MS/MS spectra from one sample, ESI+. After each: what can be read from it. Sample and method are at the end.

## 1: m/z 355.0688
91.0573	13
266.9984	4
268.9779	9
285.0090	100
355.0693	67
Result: Reads as siloxane background ion. Observed at 18.0 min.

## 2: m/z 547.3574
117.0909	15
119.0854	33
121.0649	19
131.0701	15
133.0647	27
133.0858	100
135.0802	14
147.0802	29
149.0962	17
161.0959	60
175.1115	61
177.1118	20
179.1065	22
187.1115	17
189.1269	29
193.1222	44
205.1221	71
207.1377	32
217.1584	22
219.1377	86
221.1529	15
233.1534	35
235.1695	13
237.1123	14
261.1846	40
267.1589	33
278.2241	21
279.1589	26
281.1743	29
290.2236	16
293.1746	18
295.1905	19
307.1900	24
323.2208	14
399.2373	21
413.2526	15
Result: Ranked ion formulas (unconfirmed): C27H51N2O9+, score 0.33. Fragments with one fitting formula: 149.0962 C10H13O+, 133.0858 C6H13O3+, 121.0649 C8H9O+, 119.0854 C9H11+. Commonly read as 133.0858 (polyethylene glycol unit), though other structures fit. Observed at 18.0 min.

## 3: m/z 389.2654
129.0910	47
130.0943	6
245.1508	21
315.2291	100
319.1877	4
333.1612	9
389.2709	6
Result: Ranked ion formulas (unconfirmed): C22H38NaO4+, score 0.15. Fragments with one fitting formula: 129.0910 C7H13O2+. Observed at 18.1 min.

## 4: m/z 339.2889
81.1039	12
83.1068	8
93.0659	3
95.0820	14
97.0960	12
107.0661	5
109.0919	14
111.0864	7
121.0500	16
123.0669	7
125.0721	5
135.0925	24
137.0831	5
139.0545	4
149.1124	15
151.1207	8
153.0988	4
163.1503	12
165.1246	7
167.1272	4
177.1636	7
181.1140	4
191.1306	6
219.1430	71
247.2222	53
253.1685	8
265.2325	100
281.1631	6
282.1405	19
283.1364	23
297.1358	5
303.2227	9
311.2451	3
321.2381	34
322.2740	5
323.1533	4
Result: Ion formula probably C21H39O3+. A better scan would help confirm this. Some main peaks are unassigned, so the spectrum may be mixed. Observed at 18.2 min.

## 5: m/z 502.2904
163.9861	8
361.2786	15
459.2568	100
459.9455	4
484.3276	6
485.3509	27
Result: Ion formula probably C23H46NNaO7P+. A better scan would help confirm this. Some main peaks are unassigned, so the spectrum may be mixed. Observed at 18.2 min.

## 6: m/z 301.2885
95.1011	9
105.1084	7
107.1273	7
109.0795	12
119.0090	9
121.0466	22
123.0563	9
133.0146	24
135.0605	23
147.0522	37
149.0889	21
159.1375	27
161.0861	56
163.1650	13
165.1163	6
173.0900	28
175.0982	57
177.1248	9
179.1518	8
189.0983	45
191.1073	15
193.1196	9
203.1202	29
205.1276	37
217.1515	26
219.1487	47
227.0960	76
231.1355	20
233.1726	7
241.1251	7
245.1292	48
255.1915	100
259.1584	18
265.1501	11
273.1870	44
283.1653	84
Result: The ion is C22H37+. A better scan would help confirm this. Some main peaks are unassigned, so the spectrum may be mixed. Observed at 18.4 min.

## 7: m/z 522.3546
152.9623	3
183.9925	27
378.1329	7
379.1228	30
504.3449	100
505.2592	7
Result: Ion formula probably C26H53NO7P+. Observed at 18.5 min.
Assigned peaks: 183.9925 C7H5O4P+• | 504.3449 C26H51NO6P+ (H2O lost)

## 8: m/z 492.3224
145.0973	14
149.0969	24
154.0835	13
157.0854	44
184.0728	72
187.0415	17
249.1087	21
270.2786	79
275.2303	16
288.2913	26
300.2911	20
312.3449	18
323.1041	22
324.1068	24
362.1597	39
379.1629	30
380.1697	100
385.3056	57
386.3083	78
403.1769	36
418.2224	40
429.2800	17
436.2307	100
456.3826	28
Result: Ion formula probably C28H47NO4P+. Another ion of the same compound would help confirm this. Observed at 18.5 min.

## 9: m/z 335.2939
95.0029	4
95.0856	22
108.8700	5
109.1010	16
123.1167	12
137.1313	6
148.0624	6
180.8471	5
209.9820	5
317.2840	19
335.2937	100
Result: Tentatively the lipid FA 22:3 (C22H38O2, [M+H]+). Observed at 18.7 min.
Assigned peaks: 95.0856 C7H11+ | 109.1010 C8H13+ | 123.1167 C9H15+ | 317.2840 C22H37O+ (H2O lost) | 335.2937 precursor

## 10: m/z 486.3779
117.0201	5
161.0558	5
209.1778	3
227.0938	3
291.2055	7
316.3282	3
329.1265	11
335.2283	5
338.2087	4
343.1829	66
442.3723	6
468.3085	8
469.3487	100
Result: Ion formula probably C27H52NO6+. A better scan would help confirm this. Observed at 18.8 min.

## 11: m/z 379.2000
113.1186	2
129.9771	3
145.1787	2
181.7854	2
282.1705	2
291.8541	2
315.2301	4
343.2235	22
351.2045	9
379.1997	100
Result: Ion formula probably C20H33ClNaO3+. Observed at 19.0 min.
Assigned peaks: 315.2301 C19H32NaO2+ (CHClO lost) | 343.2235 C20H32NaO3+ (HCl lost) | 351.2045 C19H33ClNaO2+ (CO lost) | 379.1997 precursor

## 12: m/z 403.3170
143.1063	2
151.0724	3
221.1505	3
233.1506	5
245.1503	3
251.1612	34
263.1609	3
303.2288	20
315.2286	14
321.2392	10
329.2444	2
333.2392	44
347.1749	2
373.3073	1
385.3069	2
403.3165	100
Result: Ranked ion formulas (unconfirmed): C21H43N2O5+, score 0.40; C24H44NaO3+, score 0.09. Observed at 19.2 min.

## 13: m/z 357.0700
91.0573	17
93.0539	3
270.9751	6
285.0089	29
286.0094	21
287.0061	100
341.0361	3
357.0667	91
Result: Ranked ion formulas (unconfirmed): C18H14FN2O3S+, score 0.12. Observed at 19.2 min.

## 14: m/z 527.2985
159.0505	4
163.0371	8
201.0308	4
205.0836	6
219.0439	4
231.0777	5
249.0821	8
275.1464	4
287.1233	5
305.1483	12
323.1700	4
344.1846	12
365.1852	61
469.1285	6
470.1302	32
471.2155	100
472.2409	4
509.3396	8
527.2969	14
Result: Ion formula probably C31H43O7+. A better scan would help confirm this. Some main peaks are unassigned, so the spectrum may be mixed. Observed at 19.4 min.

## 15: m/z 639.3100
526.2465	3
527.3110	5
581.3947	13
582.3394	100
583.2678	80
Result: Ranked ion formulas (unconfirmed): C31H52KO11+, score 0.11. Observed at 19.4 min.

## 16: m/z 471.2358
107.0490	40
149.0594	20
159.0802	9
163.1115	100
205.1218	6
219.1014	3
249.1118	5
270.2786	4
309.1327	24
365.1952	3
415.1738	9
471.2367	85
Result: C27H35O7+; most likely C27H34O7 as [M+H]+. No structure assigned. Observed at 19.4 min.
Possible structures for C27H34O7 [M+H]+ (probability): CC(C)(C)c1cc(CCC(=O)OCC2(COC(=O)CCc3ccc(O)cc3)COC2)ccc1O (in silico): 17% | not listed: 83%
Assigned peaks: 107.0490 C7H7O+ | 149.0594 C9H9O2+ | 159.0802 C11H11O+ | 163.1115 C11H15O+ | 205.1218 C13H17O2+ | 249.1118 C14H17O4+ | 309.1327 C16H21O6+ (C11H14O lost) | 415.1738 C23H27O7+ (C4H8 lost) | 471.2367 precursor

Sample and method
Organism or sample type: Homo sapiens
Acquired on: LTQ Orbitrap Velos
Preparation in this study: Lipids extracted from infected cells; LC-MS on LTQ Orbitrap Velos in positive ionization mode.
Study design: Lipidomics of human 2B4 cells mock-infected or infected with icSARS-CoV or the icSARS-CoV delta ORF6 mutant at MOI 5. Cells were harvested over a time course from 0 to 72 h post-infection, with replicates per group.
Sample: method: lipidomics, positive ionization, LTQ Orbitrap Velos; dose: MOI 5; strain: 2B4; treatment: icSARS-CoV delta ORF6 mutant infection; material: cells; time: 12 h post-infection
Data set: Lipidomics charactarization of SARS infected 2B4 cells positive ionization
